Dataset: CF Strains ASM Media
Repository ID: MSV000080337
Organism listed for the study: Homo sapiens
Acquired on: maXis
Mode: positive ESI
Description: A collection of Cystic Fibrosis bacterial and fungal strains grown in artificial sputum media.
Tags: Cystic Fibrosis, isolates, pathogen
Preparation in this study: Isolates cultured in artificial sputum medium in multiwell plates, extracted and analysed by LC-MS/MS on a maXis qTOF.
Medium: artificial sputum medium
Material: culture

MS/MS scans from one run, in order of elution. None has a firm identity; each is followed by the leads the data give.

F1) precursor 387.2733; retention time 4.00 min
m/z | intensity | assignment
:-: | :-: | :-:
121.0315 | 7 | 
128.0250 | 6 | 
131.0011 | 7 | 
151.0403 | 7 | 
167.0802 | 7 | 
178.1199 | 15 | C9H17NNaO+
179.1236 | 11 | 
203.1174 | 7 | C12H15N2O+
205.1313 | 100 | C10H18N2NaO+
206.1287 | 7 | C11H16N3O+
210.1494 | 6 | C12H20NO2+
211.0937 | 7 | 
240.0955 | 7 | 
324.2388 | 9 | C19H31N3Na+ (CH5NO2 lost)
Assignment: Ion formula C20H36N4NaO2+; adduct and structure open. This scan alone may not settle the call. (p = 0.96)

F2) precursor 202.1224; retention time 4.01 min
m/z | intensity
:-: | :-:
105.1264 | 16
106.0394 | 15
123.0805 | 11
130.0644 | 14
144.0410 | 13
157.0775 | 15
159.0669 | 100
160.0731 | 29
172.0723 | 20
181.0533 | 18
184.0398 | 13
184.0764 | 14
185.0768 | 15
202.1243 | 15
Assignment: C13H16NO+; most likely C13H15NO as [M+H]+. No structure assigned. Some main peaks are unassigned, so the spectrum may be mixed.

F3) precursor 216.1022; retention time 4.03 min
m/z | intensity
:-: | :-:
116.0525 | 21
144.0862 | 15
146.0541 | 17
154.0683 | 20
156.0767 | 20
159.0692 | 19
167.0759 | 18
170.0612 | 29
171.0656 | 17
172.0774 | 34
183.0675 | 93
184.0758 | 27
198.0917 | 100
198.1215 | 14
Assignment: C13H14NO2+; most likely C13H13NO2 as [M+H]+. No structure assigned.

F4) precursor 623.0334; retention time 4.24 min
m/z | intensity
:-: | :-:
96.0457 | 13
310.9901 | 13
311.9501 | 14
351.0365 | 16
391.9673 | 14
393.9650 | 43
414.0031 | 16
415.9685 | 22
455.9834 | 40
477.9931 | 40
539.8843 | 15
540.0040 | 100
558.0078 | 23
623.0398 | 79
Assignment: By mass alone: 96.0457 C5H6NO+.

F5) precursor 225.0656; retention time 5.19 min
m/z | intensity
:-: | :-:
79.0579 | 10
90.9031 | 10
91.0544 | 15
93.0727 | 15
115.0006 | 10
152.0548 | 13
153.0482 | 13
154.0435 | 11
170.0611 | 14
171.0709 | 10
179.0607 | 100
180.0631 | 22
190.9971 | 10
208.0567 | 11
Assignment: Tentatively phenazine-1-carboxylic acid, O=C(O)c1cccc2nc3ccccc3nc12 or a related isomer (C13H8N2O2, [M+H]+).

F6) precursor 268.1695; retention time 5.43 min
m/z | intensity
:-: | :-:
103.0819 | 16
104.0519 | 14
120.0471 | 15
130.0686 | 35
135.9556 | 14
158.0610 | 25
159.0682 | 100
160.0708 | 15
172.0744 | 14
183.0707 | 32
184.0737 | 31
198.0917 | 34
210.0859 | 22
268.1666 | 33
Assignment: No annotation.

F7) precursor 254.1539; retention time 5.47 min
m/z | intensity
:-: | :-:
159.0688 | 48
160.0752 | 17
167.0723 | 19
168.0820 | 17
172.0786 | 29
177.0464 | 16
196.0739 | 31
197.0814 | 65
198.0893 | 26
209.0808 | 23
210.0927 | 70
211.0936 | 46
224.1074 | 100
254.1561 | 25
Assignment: Ion formula C17H20NO+; adduct and structure open. Some main peaks are unassigned, so the spectrum may be mixed.

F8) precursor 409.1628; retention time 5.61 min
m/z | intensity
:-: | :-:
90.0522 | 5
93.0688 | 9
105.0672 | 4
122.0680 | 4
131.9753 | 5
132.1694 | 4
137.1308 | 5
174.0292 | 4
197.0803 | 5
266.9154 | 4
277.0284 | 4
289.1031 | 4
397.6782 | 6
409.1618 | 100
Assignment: Tentative composition C22H26NaO6+.

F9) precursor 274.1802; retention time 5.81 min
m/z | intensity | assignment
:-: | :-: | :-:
158.0604 | 23 | C10H8NO+
159.0685 | 100 | 
160.0721 | 22 | 
162.0569 | 18 | 
172.0773 | 74 | 
173.0822 | 31 | 
175.0647 | 15 | 
176.0702 | 10 | C10H10NO2+ (C7H14 lost)
183.0680 | 14 | 
184.0740 | 16 | 
186.0930 | 36 | C12H12NO+ (C5H12O lost)
187.0965 | 10 | 
200.1067 | 55 | C13H14NO+ (C4H10O lost)
274.1811 | 51 | precursor
Assignment: C17H24NO2+; most likely C17H23NO2 as [M+H]+. No structure assigned. (p = 0.83).
Structure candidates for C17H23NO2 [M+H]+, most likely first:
- 2-(8-hydroxyoctyl)-1H-quinolin-4-one, O=c1cc(CCCCCCCCO)[nH]c2ccccc12 0.06
- 2-n-octyl-4-hydroxyquinoline N-oxide, CCCCCCCCc1cc(O)c2ccccc2[n+]1[O-] 0.05
- 2-heptyl-1-methoxy-4(1H)-quinolinone, CCCCCCCc1cc(=O)c2ccccc2n1OC 0.05
- not listed 0.84

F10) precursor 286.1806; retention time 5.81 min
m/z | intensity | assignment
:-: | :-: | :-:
89.0947 | 16 | 
130.0651 | 21 | C9H8N+
154.0675 | 17 | 
158.0596 | 100 | C10H8NO+
159.0673 | 43 | 
160.0753 | 20 | C10H10NO+
162.0551 | 20 | C9H8NO2+
172.0755 | 58 | C11H10NO+
175.0623 | 47 | 
184.0758 | 21 | C12H10NO+
199.0920 | 15 | 
210.0919 | 15 | 
222.0828 | 14 | 
286.1804 | 17 | precursor
Assignment: Tentatively CCCCCC=CCc1c(C)c(O)c2ccccc2[n+]1[O-] or a related isomer (C18H23NO2, [M+H]+). (p = 0.57).
Structure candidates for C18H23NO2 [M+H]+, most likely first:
- CCCCCC=CCc1c(C)c(O)c2ccccc2[n+]1[O-] 0.34
- 1-hydroxy-3-methyl-2-[(E)-oct-2-enyl]quinolin-4-one, CCCCCC=CCc1c(C)c(=O)c2ccccc2n1O 0.03
- not listed 0.63

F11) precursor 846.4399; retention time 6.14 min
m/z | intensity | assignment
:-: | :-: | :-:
104.9531 | 9 | 
119.0857 | 80 | C9H11+
135.0818 | 29 | C9H11O+
181.1040 | 8 | 
281.1395 | 42 | C15H21O5+
282.1371 | 13 | 
415.2121 | 60 | C24H31O6+
416.2122 | 30 | C16H34NO11+
417.2124 | 11 | C20H33O9+
432.2418 | 16 | 
437.1939 | 100 | 
438.2039 | 11 | 
454.1709 | 9 | C21H28NO10+
477.0658 | 8 | 
Assignment: Tentative composition C48H64NO12+. This ion alone may not settle the call. (p = 0.55)

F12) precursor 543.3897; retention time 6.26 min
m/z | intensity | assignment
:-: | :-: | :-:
119.0886 | 14 | 
135.0208 | 11 | 
173.1258 | 10 | 
177.8154 | 11 | 
193.9119 | 12 | 
266.9253 | 10 | 
270.1856 | 50 | C18H24NO+
272.2000 | 100 | C18H26NO+
272.2534 | 12 | 
273.2029 | 36 | 
274.8953 | 10 | 
311.2669 | 10 | C18H35N2O2+
346.2223 | 10 | 
426.2188 | 11 | 
Assignment: Tentative composition C36H51N2O2+. This scan alone may not settle the call. (p = 0.83)

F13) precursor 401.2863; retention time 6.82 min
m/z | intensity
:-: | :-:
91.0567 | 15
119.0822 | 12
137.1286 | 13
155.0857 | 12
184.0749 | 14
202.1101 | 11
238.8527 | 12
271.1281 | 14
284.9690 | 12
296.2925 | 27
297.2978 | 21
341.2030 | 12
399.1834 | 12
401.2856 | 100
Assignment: By mass alone: 155.0857 C12H11+.

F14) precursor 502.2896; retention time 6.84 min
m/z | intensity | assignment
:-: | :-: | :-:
120.9649 | 30 | 
145.9957 | 20 | 
176.9958 | 16 | 
194.9997 | 32 | 
339.1390 | 14 | 
339.2878 | 49 | 
340.2940 | 24 | 
341.3022 | 14 | C21H41O3+
379.2970 | 21 | C20H44O4P+
405.1539 | 15 | 
415.1822 | 15 | C18H33NaO7P+ (C5H13N lost)
441.2411 | 21 | C21H39NaO6P+ (C2H7NO lost)
459.2463 | 100 | C21H41NaO7P+ (C2H5N lost)
460.2529 | 32 | 
Assignment: C23H46NNaO7P+; most likely C23H46NO7P as [M+Na]+. No structure assigned. Likely class: Glycerophospholipids. (p = 0.97)

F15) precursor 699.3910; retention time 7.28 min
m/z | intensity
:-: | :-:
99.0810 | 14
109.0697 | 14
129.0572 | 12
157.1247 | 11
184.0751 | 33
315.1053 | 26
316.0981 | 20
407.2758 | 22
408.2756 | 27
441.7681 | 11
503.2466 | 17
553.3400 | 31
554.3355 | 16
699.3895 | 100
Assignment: Ranked ion formulas (unconfirmed): C42H50F3N4O2+, score 0.37.

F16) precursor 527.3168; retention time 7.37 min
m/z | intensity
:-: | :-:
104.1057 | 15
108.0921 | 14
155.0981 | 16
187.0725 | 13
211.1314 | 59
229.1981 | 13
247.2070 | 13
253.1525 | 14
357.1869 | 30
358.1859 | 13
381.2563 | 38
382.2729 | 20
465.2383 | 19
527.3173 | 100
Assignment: Tentative composition C26H48NaO9+. This scan alone may not settle the call.

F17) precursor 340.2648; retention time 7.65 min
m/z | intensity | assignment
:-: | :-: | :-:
93.0671 | 11 | 
109.1017 | 10 | C8H13+
117.0562 | 9 | 
150.8499 | 9 | 
159.0693 | 25 | 
160.0714 | 11 | 
161.0764 | 19 | 
172.0753 | 89 | C11H10NO+
173.0833 | 27 | 
186.0932 | 20 | 
196.0940 | 10 | 
196.1274 | 10 | 
198.0865 | 18 | 
340.2629 | 100 | 
Assignment: Tentative composition C23H34NO+. (p = 0.88)

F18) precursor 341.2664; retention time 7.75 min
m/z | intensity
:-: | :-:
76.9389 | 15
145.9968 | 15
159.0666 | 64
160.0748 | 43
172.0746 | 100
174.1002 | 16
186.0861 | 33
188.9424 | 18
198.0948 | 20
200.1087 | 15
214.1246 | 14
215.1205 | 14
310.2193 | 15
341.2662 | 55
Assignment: Tentative composition C23H34NO+. What was isolated is the M+1 isotope of that ion.

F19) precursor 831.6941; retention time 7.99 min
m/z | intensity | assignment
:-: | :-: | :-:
86.0975 | 14 | C5H12N+
87.0445 | 9 | C4H7O2+
104.1090 | 14 | 
129.0978 | 12 | 
184.0725 | 100 | C5H15NO4P+
185.0789 | 10 | 
355.2911 | 10 | 
423.4573 | 10 | C29H59O+
456.3341 | 11 | 
505.1149 | 10 | 
687.6356 | 10 | 
722.2342 | 11 | 
740.2359 | 11 | 
750.3840 | 10 | 
Assignment: Tentative composition C47H96N2O7P+.

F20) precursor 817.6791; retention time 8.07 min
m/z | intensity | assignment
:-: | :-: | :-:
73.9058 | 10 | 
80.9532 | 8 | 
178.8214 | 9 | 
184.0742 | 100 | 
185.0777 | 15 | 
235.1711 | 10 | C15H23O2+
461.2475 | 8 | 
518.3214 | 10 | 
640.6310 | 10 | 
655.9819 | 8 | 
673.6075 | 8 | 
674.3868 | 8 | 
773.5002 | 8 | 
814.6885 | 8 | 
Assignment: Likely the lipid PC O-38:2 (C46H90NO7P, [M+NH4]+). (p = 0.74)

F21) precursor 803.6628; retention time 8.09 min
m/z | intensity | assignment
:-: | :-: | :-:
155.1030 | 8 | 
156.0403 | 8 | 
173.0186 | 8 | 
184.0733 | 100 | C5H15NO4P+
261.0987 | 9 | 
315.1225 | 8 | 
322.1802 | 8 | 
336.2494 | 8 | 
388.2137 | 9 | 
571.3161 | 9 | 
605.5388 | 8 | 
659.5801 | 11 | 
660.6108 | 11 | 
726.7179 | 10 | 
Assignment: Tentative composition C45H92N2O7P+.

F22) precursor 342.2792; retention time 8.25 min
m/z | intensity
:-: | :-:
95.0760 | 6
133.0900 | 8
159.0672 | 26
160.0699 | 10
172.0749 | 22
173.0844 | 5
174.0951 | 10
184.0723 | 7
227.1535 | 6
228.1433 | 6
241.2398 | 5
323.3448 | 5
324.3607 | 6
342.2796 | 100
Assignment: Tentative composition C23H36NO+.

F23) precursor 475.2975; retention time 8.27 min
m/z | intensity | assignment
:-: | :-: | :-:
107.0859 | 5 | C8H11+
147.1194 | 10 | 
150.9719 | 6 | 
175.0220 | 8 | 
251.0473 | 100 | 
252.0505 | 27 | 
253.0514 | 7 | 
306.9926 | 5 | 
307.1097 | 60 | C16H20O4P+
307.2260 | 6 | 
308.1122 | 26 | 
363.1707 | 59 | C20H28O4P+
364.1733 | 18 | 
419.2293 | 5 | 
Assignment: Tentatively bis(2,4-ditert-butylphenyl) hydrogen phosphate, CC(C)(C)c1ccc(OP(=O)(O)Oc2ccc(C(C)(C)C)cc2C(C)(C)C)c(C(C)(C)C)c1 (C28H43O4P, [M+H]+). (p = 0.67).
Structure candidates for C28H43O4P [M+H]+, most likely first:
- bis(2,4-ditert-butylphenyl) hydrogen phosphate, CC(C)(C)c1ccc(OP(=O)(O)Oc2ccc(C(C)(C)C)cc2C(C)(C)C)c(C(C)(C)C)c1 0.67
- not listed 0.33

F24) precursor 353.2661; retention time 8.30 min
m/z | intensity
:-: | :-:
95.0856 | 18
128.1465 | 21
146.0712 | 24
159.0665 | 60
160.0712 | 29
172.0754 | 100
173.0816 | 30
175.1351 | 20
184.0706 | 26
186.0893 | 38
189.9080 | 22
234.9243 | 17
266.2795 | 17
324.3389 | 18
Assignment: By mass alone: 95.0856 C7H11+.

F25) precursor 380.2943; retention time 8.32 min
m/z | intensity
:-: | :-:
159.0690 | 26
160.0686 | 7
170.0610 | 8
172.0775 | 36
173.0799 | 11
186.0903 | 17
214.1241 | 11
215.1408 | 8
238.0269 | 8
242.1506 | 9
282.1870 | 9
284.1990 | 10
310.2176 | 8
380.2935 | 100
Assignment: Tentative composition C26H38NO+.

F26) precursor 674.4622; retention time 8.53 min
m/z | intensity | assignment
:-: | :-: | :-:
149.0610 | 13 | C9H9O2+
219.1756 | 9 | C15H23O+ from *Cc1cc(C(C)(C)C)c(O)c(C(C)(C)C)c1
267.1225 | 75 | C14H19O5+
268.1240 | 9 | 
323.1849 | 100 | C18H27O5+
324.1862 | 13 | 
379.2496 | 9 | C22H35O5+
415.1755 | 23 | 
416.1812 | 15 | 
433.1872 | 37 | C23H29O8+
434.1882 | 12 | 
471.2368 | 24 | 
489.2515 | 15 | C27H37O8+
527.3002 | 33 | 
Assignment: Likely CC(C)(C)c1cc(CCC(=O)OCC(CO)(CO)COC(=O)CCc2cc(C(C)(C)C)c(O)c(C(C)(C)C)c2)cc(C(C)(C)C)c1O (C39H60O8, [M+NH4]+). Likely class: Benzene and substituted derivatives. (p = 0.73).
Structure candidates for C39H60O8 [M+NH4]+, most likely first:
- CC(C)(C)c1cc(CCC(=O)OCC(CO)(CO)COC(=O)CCc2cc(C(C)(C)C)c(O)c(C(C)(C)C)c2)cc(C(C)(C)C)c1O 0.73
- not listed 0.27

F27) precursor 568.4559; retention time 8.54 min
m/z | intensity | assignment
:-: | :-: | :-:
81.0706 | 16 | C6H9+
95.0914 | 18 | 
110.0976 | 15 | C7H12N+
123.1149 | 36 | 
286.2319 | 14 | 
311.2955 | 73 | C20H39O2+
312.2950 | 17 | 
326.1671 | 13 | 
368.3009 | 16 | 
368.3505 | 100 | C23H46NO2+
369.3550 | 28 | 
394.3675 | 20 | C25H48NO2+
449.2614 | 14 | 
568.4534 | 32 | precursor
Assignment: C33H62NO6+; most likely C33H61NO6 as [M+H]+. No structure assigned. This scan alone may not settle the call. (p = 0.79).
Structure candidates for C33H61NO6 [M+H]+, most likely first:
- CCCCCCCCCCCCCCCCCC(=O)OCCN1C(C)(C)CC(OC(=O)CCC(=O)O)CC1(C)C (in silico) 0.15
- not listed 0.85

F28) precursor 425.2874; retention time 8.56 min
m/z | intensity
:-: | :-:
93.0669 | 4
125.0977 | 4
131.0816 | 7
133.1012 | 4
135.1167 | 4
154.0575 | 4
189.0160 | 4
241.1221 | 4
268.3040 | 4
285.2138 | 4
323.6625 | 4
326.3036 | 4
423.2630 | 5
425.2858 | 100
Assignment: Tentative composition C22H42NaO6+. This ion alone may not settle the call.

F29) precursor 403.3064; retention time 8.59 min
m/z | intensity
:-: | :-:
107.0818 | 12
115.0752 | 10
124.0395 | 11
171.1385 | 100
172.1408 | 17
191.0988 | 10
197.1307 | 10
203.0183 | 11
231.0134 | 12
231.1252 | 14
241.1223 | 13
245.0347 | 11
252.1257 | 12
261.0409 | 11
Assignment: Tentatively Triethylene glycol bis(2-ethylhexanoate), CCCCC(CC)C(=O)OCCOCCOCCOC(=O)C(CC)CCCC or a related isomer (C22H42O6, [M+H]+).
